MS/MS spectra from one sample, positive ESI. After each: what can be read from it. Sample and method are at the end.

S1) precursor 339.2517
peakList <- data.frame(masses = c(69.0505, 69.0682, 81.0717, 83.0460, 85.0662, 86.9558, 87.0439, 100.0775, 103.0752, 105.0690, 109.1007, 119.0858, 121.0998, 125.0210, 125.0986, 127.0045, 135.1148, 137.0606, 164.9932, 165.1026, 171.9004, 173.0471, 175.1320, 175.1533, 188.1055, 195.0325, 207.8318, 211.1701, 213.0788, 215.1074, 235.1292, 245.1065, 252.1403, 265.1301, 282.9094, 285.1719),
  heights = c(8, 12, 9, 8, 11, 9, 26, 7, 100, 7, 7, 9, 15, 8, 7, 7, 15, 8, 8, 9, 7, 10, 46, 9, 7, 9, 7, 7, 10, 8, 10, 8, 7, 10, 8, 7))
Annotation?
Best ion formula, uncertain: C20H35O4+. (p = 0.73). Eluted at 487 s.
Peak assignments: m/z 87.0439 C4H7O2+; m/z 103.0752 C5H11O2+; m/z 105.0690 C8H9+; m/z 109.1007 C8H13+; m/z 119.0858 C9H11+; m/z 137.0606 C8H9O2+; m/z 175.1320 C9H19O3+ (C11H16O lost); m/z 211.1701 C13H23O2+ (C7H12O2 lost)

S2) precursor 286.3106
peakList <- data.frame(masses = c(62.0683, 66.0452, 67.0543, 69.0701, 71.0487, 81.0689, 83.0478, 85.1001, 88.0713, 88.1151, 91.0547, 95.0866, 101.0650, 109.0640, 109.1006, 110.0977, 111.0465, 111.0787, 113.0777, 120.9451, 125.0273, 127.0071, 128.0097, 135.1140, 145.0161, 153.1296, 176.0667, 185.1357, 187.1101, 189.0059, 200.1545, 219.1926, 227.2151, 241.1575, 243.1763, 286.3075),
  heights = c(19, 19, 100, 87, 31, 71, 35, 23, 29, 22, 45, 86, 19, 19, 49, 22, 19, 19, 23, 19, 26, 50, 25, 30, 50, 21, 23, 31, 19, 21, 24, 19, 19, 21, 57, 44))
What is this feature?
Best ion formula, uncertain: C18H40NO+. Much of the strong signal is not assigned to this ion. Eluted at 472 s.

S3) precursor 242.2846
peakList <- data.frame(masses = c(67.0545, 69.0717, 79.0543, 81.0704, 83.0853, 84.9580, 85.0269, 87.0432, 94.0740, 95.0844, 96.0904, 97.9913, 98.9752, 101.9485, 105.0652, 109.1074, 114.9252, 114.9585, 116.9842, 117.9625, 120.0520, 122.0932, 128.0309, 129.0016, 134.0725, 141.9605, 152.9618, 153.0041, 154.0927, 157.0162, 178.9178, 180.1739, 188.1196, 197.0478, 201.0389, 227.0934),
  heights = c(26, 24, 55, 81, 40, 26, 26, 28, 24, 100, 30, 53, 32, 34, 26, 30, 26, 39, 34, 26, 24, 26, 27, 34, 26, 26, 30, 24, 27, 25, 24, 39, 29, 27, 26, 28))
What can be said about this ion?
Best ion formula, uncertain: C16H36N+. Much of the strong signal is not assigned to this ion. Eluted at 476 s.

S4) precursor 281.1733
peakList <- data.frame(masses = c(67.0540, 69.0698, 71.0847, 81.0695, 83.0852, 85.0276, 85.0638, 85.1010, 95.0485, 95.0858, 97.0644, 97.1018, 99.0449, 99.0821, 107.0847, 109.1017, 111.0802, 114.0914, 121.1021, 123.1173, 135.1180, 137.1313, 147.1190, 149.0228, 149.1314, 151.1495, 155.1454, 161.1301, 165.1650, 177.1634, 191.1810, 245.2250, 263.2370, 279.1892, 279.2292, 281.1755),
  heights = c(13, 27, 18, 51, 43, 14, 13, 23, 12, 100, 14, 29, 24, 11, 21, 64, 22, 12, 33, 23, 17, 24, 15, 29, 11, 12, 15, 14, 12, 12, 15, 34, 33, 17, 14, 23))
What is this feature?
Best ion formula, uncertain: C16H25O4+. This spectrum alone may not be enough to confirm it. (p = 0.77). Eluted at 480 s.
Peak assignments: m/z 67.0540 C5H7+; m/z 69.0698 C5H9+; m/z 71.0847 C5H11+; m/z 81.0695 C6H9+; m/z 83.0852 C6H11+ (C10H14O4 lost); m/z 85.0276 C4H5O2+ (C12H20O2 lost); m/z 85.0638 C5H9O+ (C11H16O3 lost); m/z 85.1010 C6H13+ (C10H12O4 lost); m/z 95.0485 C6H7O+ (C10H18O3 lost); m/z 95.0858 C7H11+ (C9H14O4 lost); m/z 97.0644 C6H9O+ (C10H16O3 lost); m/z 97.1018 C7H13+ (C9H12O4 lost); m/z 99.0449 C5H7O2+ (C11H18O2 lost); m/z 107.0847 C8H11+ (C8H14O4 lost); m/z 109.1017 C8H13+ (C8H12O4 lost); m/z 111.0802 C7H11O+ (C9H14O3 lost); m/z 121.1021 C9H13+ (C7H12O4 lost); m/z 123.1173 C9H15+ (C7H10O4 lost); m/z 137.1313 C10H17+ (C6H8O4 lost); m/z 149.0228 C8H5O3+ (C8H20O lost); m/z 149.1314 C11H17+ (C5H8O4 lost); m/z 177.1634 C13H21+ (C3H4O4 lost); m/z 281.1755 C16H25O4+ precursor

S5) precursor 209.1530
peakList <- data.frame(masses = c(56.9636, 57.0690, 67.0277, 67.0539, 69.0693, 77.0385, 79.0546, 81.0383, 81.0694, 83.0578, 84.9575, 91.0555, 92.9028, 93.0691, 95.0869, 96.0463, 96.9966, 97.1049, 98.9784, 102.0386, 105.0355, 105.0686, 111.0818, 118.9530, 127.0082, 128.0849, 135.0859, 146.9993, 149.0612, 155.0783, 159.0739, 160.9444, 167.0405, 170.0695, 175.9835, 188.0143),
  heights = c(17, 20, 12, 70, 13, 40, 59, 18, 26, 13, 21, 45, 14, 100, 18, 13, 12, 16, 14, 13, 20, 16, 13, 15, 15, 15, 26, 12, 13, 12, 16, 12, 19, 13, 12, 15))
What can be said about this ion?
Composition C13H21O2+; not identified further. Much of the strong signal is not assigned to this ion. Eluted at 468 s.

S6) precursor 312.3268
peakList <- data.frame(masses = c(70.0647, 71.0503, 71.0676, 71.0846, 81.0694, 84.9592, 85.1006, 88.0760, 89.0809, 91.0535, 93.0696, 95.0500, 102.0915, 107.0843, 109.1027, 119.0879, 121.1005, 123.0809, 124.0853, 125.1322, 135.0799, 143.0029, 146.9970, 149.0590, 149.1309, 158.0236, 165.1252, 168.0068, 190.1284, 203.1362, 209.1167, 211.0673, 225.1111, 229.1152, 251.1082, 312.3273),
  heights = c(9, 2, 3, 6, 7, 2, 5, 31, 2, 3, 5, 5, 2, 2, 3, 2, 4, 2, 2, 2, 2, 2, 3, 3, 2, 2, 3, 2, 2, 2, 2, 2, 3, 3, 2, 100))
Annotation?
Best ion formula, uncertain: C20H42NO+. (p = 0.57). Eluted at 485 s.
Peak assignments: m/z 70.0647 C4H8N+; m/z 71.0846 C5H11+; m/z 81.0694 C6H9+; m/z 85.1006 C6H13+; m/z 88.0760 C4H10NO+; m/z 93.0696 C7H9+; m/z 102.0915 C5H12NO+; m/z 121.1005 C9H13+ (C11H29NO lost); m/z 125.1322 C9H17+ (C11H25NO lost); m/z 312.3273 C20H42NO+ precursor
Possible structures for C20H41NO [M+H]+ (probability): 14% 4-hexadecylmorpholine, CCCCCCCCCCCCCCCCN1CCOCC1; 86% none of these

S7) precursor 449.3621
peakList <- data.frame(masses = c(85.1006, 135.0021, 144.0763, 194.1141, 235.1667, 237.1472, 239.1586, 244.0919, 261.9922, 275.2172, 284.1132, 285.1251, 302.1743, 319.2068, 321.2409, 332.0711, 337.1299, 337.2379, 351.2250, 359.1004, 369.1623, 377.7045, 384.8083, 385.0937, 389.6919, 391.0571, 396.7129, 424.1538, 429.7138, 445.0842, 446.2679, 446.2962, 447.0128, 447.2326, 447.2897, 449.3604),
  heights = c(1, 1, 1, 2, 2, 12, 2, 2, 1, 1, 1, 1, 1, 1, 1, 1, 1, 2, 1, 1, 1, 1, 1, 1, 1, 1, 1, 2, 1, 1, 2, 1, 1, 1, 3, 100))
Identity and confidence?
Low-mass fragments fit 144.0763 C5H10N3O2+, 85.1006 C6H13+. Eluted at 477 s.

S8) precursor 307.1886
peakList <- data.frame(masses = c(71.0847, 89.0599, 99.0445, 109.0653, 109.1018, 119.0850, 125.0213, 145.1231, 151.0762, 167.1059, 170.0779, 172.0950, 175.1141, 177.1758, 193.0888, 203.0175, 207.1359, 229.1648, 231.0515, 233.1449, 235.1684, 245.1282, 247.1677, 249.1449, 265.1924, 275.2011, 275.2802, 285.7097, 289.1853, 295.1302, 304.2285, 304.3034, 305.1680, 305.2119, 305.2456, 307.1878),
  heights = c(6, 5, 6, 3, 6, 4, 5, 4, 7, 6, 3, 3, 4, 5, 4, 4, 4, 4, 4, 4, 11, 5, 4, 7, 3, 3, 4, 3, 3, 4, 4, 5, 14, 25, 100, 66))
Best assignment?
Best ion formula, uncertain: C18H27O4+. This spectrum alone may not be enough to confirm it. Much of the strong signal is not assigned to this ion. Eluted at 482 s.

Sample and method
Sample origin: Pseudomonas psychrophila
Medium: 10% cheese curd agar
Strain: JB418
Method: Bruker Impact II qTOF, 100% methanol
Extract: acetonitrile
Dataset: 20200311 Pseudomonas psychrophila sp JB418 MS2
